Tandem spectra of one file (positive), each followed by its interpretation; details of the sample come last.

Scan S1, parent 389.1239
high, > 30 % | 359.0771 [C18H15O8+ (C2H6 lost)], 389.1245 [C20H21O8+ (precursor)]
low, ≤ 10 % | 211.0271, 316.0507, 321.3791, 349.1347, 360.0777, 374.1019
Assignment: Ion C20H21O8+, likely [M+H]+ of C20H20O8; structure open. This scan alone may not settle the call. Confidence 0.78. It comes off at 273 s.

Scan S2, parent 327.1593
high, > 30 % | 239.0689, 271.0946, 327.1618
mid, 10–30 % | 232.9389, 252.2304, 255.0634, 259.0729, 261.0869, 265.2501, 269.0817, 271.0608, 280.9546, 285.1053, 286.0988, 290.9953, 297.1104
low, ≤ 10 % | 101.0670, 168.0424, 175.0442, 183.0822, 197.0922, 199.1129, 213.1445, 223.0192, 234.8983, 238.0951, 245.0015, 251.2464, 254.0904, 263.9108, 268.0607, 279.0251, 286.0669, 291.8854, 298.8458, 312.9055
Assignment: Composition C20H23O4+; not identified further. It comes off at 268 s.

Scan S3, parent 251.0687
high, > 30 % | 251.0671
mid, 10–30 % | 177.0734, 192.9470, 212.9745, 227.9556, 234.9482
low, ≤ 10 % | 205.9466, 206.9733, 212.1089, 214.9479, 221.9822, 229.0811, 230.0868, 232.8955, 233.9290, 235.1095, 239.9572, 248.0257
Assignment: Best ion formula, uncertain: C14H12NaO3+. This ion alone may not settle the call. It comes off at 282 s.

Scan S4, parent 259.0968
high, > 30 % | 259.0973 [C15H15O4+ (precursor)]
mid, 10–30 % | 205.0522, 217.0490 [C12H9O4+ (C3H6 lost)]
low, ≤ 10 % | 143.0820, 145.1165, 148.0469, 161.0568, 175.0420, 177.0510, 185.0572, 188.0831, 189.0556 [C11H9O3+ (C4H6O lost)], 193.0510 [C10H9O4+ (C5H6 lost)], 201.0492, 202.0244, 202.0653, 203.0360, 213.0564, 213.0918 [C14H13O2+ (CH2O2 lost)], 217.0823, 218.0540, 227.0717 [C14H11O3+ (CH4O lost)], 229.0170, 229.0508 [C13H9O4+ (C2H6 lost)], 230.0552, 230.9431, 231.0639 [C13H11O4+ (C2H4 lost)], 231.1079, 234.9467, 235.0766, 235.2506, 236.0595, 243.1009, 244.0710, 252.9521, 253.9505
Assignment: Ion C15H15O4+, likely [M+H]+ of C15H14O4; structure open. Confidence 0.71. It comes off at 257 s.

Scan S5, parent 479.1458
high, > 30 % | 251.0695, 269.0768 [C14H14NaO4+]
mid, 10–30 % | 252.0688
low, ≤ 10 % | 135.9998, 188.8817, 229.0852, 236.0161, 257.2039, 260.1013, 280.9786, 313.0638, 321.0136, 461.3395, 470.8454, 476.1917
Assignment: Composition C28H24NaO6+; not identified further. This scan alone may not settle the call. Confidence 0.95. It comes off at 280 s.

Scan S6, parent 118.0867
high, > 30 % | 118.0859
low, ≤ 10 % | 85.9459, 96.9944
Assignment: Best ion formula, uncertain: C5H12NO2+. It comes off at 272 s.

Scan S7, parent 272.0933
high, > 30 % | 257.0687, 272.0928 [C15H14NO4+ (precursor)]
mid, 10–30 % | 242.0486
low, ≤ 10 % | 158.9760, 160.1237, 168.0551, 172.0765 [C11H10NO+], 172.9989, 177.0342, 185.0475, 186.1420, 196.0521, 198.0612, 202.0831, 214.0349, 214.0599, 224.9328, 228.0730, 229.0700, 231.1864, 238.9719, 243.9257, 257.0052, 258.0547, 260.9311, 262.9165
Assignment: Ion C15H14NO4+, likely [M+H]+ of C15H13NO4; structure open. This scan alone may not settle the call. Confidence 0.74. It comes off at 263 s.

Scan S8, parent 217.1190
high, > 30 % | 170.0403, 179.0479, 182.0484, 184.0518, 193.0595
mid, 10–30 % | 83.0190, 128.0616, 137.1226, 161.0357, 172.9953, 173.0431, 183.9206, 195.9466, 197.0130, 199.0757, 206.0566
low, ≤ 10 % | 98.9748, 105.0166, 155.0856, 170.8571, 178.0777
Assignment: Composition C12H18NaO2+; not identified further. This ion alone may not settle the call. Some main peaks are unassigned, so the spectrum may be mixed. It comes off at 260 s.

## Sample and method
Source: Citrus sinensis
MS platform: maXis 4G
Preparation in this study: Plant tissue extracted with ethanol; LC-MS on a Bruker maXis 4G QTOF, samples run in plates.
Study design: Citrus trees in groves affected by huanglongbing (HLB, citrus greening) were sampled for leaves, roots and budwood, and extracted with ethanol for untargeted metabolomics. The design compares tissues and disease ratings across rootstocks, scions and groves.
Run details: genotype: rootstock: Sour Orange; health: Survivor; hlb disease rating: 2; material: Budwood; strain: Parson Brown
Project: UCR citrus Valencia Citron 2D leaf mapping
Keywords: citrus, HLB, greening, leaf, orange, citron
